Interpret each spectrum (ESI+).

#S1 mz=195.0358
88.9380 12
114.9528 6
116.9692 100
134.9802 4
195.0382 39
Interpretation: Reads as inorganic or metal-containing ion. tR 7.8 min.

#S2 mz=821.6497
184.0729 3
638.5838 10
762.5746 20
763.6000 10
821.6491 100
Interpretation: Assigned ions: 763.6000 C44H85NaO6P+, 762.5746 C43H82NNaO6P+. Probably SM 41:2;O2, C46H91N2O6P, as [M+Na]+. tR 7.8 min.

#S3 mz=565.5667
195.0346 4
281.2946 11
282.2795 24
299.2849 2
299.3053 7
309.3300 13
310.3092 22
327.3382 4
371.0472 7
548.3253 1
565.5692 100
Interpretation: Fragment formulas: 310.3092 C20H40NO+, 299.3053 C18H39N2O+, 282.2795 C18H36NO+, 281.2946 C18H37N2+. Likely N-[2-(hexadecanoylamino)ethyl]octadecanamide, CCCCCCCCCCCCCCCCCC(=O)NCCNC(=O)CCCCCCCCCCCCCCC or a close isomer (C36H72N2O2, [M+H]+). tR 7.8 min.
Candidates for C36H72N2O2 [M+H]+, with the chance of each: N-[2-(hexadecanoylamino)ethyl]octadecanamide, CCCCCCCCCCCCCCCCCC(=O)NCCNC(=O)CCCCCCCCCCCCCCC, p=0.72 | something else, p=0.28

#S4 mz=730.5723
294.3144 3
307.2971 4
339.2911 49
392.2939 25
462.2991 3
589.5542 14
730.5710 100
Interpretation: Main product ions: 589.5542 C39H73O3+, 462.2991 C23H45NO6P+, 339.2911 C21H39O3+, 294.3144 C20H40N+. A weak lead: PE O-36:2, C41H80NO7P, [M+H]+. tR 7.8 min.

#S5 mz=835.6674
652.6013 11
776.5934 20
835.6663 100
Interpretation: Lipid SM 42:2;O2 (C47H93N2O6P, [M+Na]+); chains and positions are not fixed. tR 7.8 min.

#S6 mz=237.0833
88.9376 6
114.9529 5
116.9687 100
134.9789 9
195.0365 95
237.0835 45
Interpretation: Likely calcium adduct ion: CaC8H21O3S+. tR 8.0 min.

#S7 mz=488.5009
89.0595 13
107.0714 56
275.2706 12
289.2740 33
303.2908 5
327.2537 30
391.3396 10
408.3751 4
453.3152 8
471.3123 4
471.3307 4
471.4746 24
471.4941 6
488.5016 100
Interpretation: Fragments: 289.2740 C17H37O3+, 107.0714 C4H11O3+. Ion formula probably C30H66NO3+. tR 8.2 min.
Candidates for C30H62O3 [M+NH4]+, with the chance of each: 1-[2-(2-tridecoxyethoxy)ethoxy]tridecane, CCCCCCCCCCCCCOCCOCCOCCCCCCCCCCCCC, p=0.21 | CCCCCCCCCCCCCCCCCCCCCCCCCCOCCOCCO (in silico), p=0.11 | something else, p=0.68

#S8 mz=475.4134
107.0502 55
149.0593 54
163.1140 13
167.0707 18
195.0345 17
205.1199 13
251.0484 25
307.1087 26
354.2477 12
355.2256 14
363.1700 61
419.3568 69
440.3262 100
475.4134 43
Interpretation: Peaks explained: 149.0593 C9H9O2+, 107.0502 C7H7O+. C31H55O3+; most likely C31H54O3 as [M+H]+. No structure assigned. tR 8.3 min.

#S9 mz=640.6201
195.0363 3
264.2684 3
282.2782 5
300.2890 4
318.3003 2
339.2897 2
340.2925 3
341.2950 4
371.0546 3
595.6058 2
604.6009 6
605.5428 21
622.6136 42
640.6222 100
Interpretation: Assigned ions: 622.6136 C40H80NO3+, 604.6009 C40H78NO2+, 282.2782 C18H36NO+. A weak lead: Cer 40:0;O3, C40H81NO4, [M+H]+. tR 8.3 min.

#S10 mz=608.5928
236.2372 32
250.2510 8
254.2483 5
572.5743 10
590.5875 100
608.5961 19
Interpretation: Assigned ions: 590.5875 C39H76NO2+, 572.5743 C39H74NO+, 254.2483 C16H32NO+, 236.2372 C16H30N+. A weak lead: Cer 39:1;O2, C39H77NO3, [M+H]+. tR 8.4 min.

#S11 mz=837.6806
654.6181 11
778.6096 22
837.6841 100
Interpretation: Probably SM 42:1;O2, C47H95N2O6P, as [M+Na]+. tR 8.4 min.

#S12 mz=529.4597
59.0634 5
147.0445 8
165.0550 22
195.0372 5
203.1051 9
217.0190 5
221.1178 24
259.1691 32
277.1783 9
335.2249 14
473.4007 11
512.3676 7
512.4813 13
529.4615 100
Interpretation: [M+H]+ of C35H60O3; a weak lead is CCCCCCCCCCCCCCCCCCOC(=O)C=Cc1cc(C(C)(C)C)c(O)c(C(C)(C)C)c1 or something close to it. This scan alone may not settle the call. tR 8.4 min.
Candidates for C35H60O3 [M+H]+, with the chance of each: CCCCCCCCCCCCCCCCCCOC(=O)C=Cc1cc(C(C)(C)C)c(O)c(C(C)(C)C)c1, p=0.61 | something else, p=0.39

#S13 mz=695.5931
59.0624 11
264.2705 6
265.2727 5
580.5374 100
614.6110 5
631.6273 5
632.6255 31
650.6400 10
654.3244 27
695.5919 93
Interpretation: Ion formula probably C41H79N2O6+. Another ion of the same compound would help confirm this. tR 8.5 min.

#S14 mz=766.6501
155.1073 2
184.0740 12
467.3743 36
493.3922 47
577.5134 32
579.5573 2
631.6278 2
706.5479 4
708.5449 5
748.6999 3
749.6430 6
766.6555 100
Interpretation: Ion formula probably C46H88NO7+. tR 8.5 min.

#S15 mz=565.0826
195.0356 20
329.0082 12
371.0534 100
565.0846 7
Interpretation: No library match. Ranked ion formulas (unconfirmed): C27H22N2O8PS+ (score 0.11, explains 97%). tR 8.6 min.

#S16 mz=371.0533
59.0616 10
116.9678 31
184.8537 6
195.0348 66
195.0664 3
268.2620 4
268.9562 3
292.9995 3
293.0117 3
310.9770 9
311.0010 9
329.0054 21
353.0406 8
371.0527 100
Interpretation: Reads as metal adduct ion. tR 8.6 min.

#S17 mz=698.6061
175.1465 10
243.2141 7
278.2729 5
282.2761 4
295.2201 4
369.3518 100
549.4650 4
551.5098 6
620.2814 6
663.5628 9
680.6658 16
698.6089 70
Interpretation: C45H80NO4+; most likely C45H76O4 as [M+NH4]+. No structure assigned. Class: Steroids and steroid derivatives. This scan alone may not settle the call. tR 8.6 min.

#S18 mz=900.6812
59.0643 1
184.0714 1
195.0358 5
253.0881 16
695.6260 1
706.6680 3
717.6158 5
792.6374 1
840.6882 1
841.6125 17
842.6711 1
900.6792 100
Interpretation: Fragments: 841.6125 C49H87NaO7P+, 253.0881 C16H13O3+. C52H96NNaO7P+; most likely C52H96NO7P as [M+Na]+. No structure assigned. Class: Glycerophospholipids. tR 8.6 min.

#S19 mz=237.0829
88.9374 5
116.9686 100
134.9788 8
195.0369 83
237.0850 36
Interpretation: Likely calcium adduct ion: CaC8H21O3S+. tR 8.7 min.

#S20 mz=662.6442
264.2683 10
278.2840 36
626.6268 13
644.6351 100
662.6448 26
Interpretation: Assigned ions: 644.6351 C43H82NO2+, 626.6268 C43H80NO+, 278.2840 C19H36N+, 264.2683 C18H34N+. A weak lead: Cer 43:2;O2, C43H83NO3, [M+H]+. tR 8.7 min.

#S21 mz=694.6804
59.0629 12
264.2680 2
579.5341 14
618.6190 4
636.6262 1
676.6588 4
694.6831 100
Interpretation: Reads as inorganic or metal-containing ion. tR 8.7 min.

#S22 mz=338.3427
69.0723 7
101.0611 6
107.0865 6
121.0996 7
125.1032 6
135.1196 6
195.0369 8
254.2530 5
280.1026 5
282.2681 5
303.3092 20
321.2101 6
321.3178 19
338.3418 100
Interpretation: Peaks explained: 321.3178 C22H41O+, 107.0865 C8H11+. Ion formula probably C22H44NO+. tR 8.8 min.

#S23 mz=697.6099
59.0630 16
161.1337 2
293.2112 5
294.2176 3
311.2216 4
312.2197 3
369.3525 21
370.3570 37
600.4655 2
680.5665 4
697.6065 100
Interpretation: Reads as inorganic or metal-containing ion. This scan alone may not settle the call. tR 8.8 min.

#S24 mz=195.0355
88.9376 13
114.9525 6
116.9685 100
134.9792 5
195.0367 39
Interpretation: Reads as inorganic or metal-containing ion. tR 8.8 min.

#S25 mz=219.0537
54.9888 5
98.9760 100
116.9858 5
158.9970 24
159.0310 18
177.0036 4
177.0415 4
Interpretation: Reads as metal adduct ion. tR 8.8 min.

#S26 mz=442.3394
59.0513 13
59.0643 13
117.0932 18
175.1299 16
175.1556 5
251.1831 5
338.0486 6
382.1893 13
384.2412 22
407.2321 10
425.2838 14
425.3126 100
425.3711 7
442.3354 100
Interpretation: Ion formula probably C21H48NO8+. This scan alone may not settle the call. tR 9.0 min.

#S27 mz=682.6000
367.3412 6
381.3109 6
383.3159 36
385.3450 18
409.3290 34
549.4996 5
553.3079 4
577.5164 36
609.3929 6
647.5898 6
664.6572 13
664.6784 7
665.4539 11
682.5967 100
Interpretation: Ion formula C41H80NO6+; adduct and structure open. This scan alone may not settle the call. tR 9.0 min.

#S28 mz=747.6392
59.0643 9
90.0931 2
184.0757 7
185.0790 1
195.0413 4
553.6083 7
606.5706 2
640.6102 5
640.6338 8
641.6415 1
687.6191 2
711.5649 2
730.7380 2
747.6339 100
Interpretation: Ion formula probably C42H88N2O6P+. This scan alone may not settle the call. tR 9.3 min.

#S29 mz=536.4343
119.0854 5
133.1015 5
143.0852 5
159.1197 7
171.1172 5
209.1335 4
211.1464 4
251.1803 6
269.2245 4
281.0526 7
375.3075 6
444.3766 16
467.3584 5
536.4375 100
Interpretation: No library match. No formula scored well. Small ions: 171.1172 C13H15+, 133.1015 C10H13+, 119.0854 C9H11+. tR 9.4 min.

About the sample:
Species: Homo sapiens
Method: positive mode
Treatment: aromatase inhibitor therapy
Clinical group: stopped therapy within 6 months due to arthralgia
Time: 3 months
Material: serum
Study: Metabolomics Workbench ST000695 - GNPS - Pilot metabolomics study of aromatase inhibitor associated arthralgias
